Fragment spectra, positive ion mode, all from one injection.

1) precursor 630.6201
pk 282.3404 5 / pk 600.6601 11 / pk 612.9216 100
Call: Ion formula C42H80NO2+; adduct and structure open. A better scan would help confirm this. Much of the strong signal is not assigned to this ion. Retention time: 24.6 min.

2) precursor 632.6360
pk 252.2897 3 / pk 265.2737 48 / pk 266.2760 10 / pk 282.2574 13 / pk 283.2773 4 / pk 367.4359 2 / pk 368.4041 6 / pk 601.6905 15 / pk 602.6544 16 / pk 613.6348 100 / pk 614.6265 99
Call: Best ion formula, uncertain: C42H82NO2+. A better scan would help confirm this. Much of the strong signal is not assigned to this ion. Retention time: 24.6 min.

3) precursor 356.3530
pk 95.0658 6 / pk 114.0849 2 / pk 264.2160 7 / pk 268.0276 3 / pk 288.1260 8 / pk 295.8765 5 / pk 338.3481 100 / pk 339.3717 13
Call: Best ion formula, uncertain: C22H46NO2+. Much of the strong signal is not assigned to this ion. Retention time: 24.6 min.

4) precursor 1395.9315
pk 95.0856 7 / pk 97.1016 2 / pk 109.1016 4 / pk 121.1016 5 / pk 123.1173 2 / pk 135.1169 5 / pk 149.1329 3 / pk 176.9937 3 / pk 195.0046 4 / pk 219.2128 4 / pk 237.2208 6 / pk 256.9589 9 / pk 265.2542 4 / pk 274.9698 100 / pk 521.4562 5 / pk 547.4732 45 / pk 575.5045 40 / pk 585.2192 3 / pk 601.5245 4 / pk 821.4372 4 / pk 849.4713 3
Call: C75H138NaO17P2+; most likely C75H138O17P2 as [M+Na]+. No structure assigned. Class: Glycerophospholipids. Retention time: 24.7 min.
Peak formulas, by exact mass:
95.0856 = C7H11+
121.1016 = C9H13+
135.1169 = C10H15+
256.9589 = C3H8NaO8P2+
274.9698 = C3H10NaO9P2+

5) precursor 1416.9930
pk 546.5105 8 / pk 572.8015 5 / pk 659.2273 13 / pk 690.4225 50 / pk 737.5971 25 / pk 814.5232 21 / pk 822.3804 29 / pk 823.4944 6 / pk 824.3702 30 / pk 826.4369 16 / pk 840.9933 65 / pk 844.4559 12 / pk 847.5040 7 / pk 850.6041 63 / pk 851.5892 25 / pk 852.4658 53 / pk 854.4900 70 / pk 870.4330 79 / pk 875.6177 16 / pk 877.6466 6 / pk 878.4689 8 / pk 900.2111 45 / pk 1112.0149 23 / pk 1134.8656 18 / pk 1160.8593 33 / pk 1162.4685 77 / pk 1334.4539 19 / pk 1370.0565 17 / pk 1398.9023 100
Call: Best ion formula, uncertain: C77H144NO17P2+. Much of the strong signal is not assigned to this ion. Retention time: 24.7 min.

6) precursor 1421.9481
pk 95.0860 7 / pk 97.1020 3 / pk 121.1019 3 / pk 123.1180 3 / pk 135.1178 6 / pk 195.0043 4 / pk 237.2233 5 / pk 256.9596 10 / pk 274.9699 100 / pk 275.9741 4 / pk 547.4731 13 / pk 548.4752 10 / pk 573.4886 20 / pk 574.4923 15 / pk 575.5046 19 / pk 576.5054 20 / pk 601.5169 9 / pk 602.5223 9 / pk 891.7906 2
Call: Tentatively the lipid CL 68:5 (C77H140O17P2, [M+Na]+). Another ion of the same compound would help confirm this. Retention time: 24.7 min.
Peak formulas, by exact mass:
95.0860 = C7H11+
135.1178 = C10H15+
195.0043 = C3H9NaO6P+
256.9596 = C3H8NaO8P2+
274.9699 = C3H10NaO9P2+

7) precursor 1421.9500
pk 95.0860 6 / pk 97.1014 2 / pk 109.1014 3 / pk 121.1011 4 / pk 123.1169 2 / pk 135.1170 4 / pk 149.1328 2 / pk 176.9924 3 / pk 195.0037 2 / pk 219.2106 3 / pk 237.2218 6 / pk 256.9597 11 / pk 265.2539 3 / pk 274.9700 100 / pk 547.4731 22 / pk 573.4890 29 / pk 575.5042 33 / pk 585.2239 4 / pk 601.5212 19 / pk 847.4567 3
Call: Tentatively the lipid CL 68:5 (C77H140O17P2, [M+Na]+). Another ion of the same compound would help confirm this. Retention time: 24.7 min.
Peak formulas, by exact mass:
95.0860 = C7H11+
121.1011 = C9H13+
237.2218 = C16H29O+
256.9597 = C3H8NaO8P2+
274.9700 = C3H10NaO9P2+

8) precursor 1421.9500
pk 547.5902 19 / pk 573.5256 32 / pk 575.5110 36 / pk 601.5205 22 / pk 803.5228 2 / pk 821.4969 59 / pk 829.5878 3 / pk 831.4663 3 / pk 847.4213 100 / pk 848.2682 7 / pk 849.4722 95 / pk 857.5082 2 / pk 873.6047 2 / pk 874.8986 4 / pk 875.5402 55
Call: Best ion formula, uncertain: C77H140NaO17P2+. Another ion of the same compound would help confirm this. Much of the strong signal is not assigned to this ion. Retention time: 24.8 min.

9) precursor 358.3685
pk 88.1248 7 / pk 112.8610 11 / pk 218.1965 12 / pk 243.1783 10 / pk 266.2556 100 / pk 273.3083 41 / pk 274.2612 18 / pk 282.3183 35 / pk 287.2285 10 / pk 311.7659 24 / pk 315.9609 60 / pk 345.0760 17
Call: Best ion formula, uncertain: C22H48NO2+. Retention time: 24.8 min.

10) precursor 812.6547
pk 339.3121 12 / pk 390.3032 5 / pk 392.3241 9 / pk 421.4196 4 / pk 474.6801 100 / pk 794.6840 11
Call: Ion formula C47H91NO7P+; adduct and structure open. A better scan would help confirm this. Retention time: 24.9 min.

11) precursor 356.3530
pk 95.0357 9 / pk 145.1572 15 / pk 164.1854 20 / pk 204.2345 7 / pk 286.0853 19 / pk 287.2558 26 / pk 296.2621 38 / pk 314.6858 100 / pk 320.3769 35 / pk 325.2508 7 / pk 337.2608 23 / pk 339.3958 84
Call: Ion formula C22H46NO2+; adduct and structure open. Much of the strong signal is not assigned to this ion. Retention time: 25.0 min.

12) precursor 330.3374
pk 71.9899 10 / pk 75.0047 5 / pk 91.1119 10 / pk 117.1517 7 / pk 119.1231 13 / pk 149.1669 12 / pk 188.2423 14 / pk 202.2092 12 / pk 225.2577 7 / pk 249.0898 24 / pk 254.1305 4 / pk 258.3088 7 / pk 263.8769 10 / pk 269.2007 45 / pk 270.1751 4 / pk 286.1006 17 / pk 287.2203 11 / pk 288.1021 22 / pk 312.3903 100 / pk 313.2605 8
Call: Best ion formula, uncertain: C20H44NO2+. Much of the strong signal is not assigned to this ion. Retention time: 25.0 min.

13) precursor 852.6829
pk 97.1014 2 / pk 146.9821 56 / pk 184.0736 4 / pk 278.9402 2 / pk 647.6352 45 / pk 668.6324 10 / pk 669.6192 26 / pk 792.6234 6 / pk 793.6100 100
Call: C48H96NNaO7P+; most likely C48H96NO7P as [M+Na]+. No structure assigned. Class: Glycerophospholipids. Retention time: 25.0 min.
Peak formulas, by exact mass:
146.9821 = C2H5NaO4P+
647.6352 = C43H83O3+
668.6324 = C43H83NNaO2+
792.6234 = C45H88NNaO6P+ (C3H8O lost)
793.6100 = C45H87NaO7P+ (C3H9N lost)

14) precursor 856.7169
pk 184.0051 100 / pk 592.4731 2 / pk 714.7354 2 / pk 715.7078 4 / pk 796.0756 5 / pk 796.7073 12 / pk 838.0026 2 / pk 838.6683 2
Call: Best ion formula, uncertain: C50H99NO7P+. A better scan would help confirm this. Much of the strong signal is not assigned to this ion. Retention time: 25.1 min.

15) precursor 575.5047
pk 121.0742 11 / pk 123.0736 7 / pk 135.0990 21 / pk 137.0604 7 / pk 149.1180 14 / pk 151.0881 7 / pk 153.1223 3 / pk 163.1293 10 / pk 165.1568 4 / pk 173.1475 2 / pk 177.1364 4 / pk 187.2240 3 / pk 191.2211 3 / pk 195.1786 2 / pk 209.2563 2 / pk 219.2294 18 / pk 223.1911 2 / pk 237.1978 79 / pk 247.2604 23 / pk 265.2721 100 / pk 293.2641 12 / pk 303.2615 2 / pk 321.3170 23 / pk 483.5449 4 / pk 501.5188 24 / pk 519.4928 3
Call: Best ion formula, uncertain: C37H67O4+. A better scan would help confirm this. Much of the strong signal is not assigned to this ion. Retention time: 25.1 min.

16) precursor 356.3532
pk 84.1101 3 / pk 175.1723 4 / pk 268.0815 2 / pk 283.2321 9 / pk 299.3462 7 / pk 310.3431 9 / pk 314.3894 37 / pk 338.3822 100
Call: Best ion formula, uncertain: C22H46NO2+. Much of the strong signal is not assigned to this ion. Retention time: 25.1 min.

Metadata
Organism: Homo sapiens
Instrument: LTQ Orbitrap Velos
Strain: HEK293T
Time: 48 h
Treatment: viral protein NSP4 plasmid
Material: cells
Dataset: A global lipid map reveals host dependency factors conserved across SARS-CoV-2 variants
